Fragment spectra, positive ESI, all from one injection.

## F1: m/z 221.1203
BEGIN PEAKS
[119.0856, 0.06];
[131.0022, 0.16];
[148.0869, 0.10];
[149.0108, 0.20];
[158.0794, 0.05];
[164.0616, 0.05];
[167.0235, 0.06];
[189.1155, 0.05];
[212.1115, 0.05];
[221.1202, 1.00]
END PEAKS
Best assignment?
Unknown. It comes off at 572 s.

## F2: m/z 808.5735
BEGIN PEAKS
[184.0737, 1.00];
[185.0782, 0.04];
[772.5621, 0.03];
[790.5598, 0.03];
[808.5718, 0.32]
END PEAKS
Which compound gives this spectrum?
[M+H]+ of C42H82NO11P; a weak lead is CCCCCCCCCCCCCCCC(=O)OCC(COP(=O)([O-])OCC[N+](C)(C)C)OC(=O)CCCCCCCC1OOC(CCCCCCCC)O1 or something close to it. Likely class: Glycerophospholipids. (p = 0.52). It comes off at 575 s.
Peaks:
  184.0737: C5H15NO4P+
  808.5718: C42H83NO11P+ (precursor)

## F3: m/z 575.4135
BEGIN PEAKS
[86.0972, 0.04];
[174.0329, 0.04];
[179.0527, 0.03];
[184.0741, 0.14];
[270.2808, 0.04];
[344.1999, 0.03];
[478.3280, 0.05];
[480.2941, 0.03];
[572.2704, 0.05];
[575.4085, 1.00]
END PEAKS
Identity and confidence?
Small ions: 86.0972 C5H12N+. It comes off at 575 s.

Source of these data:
Sample origin: Mus musculus
MS platform: Bruker impact HD (Q-TOF)
Preparation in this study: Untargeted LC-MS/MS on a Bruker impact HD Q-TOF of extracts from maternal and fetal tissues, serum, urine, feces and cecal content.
Time: embryonic day 17.5
Material: fetal liver
Data set: Maternal and fetal metabolites during MIA (mouse) Streptomycin/control E17.5
Keywords: microbiome, fetomaternal, pregnancy, antibiotics
Repository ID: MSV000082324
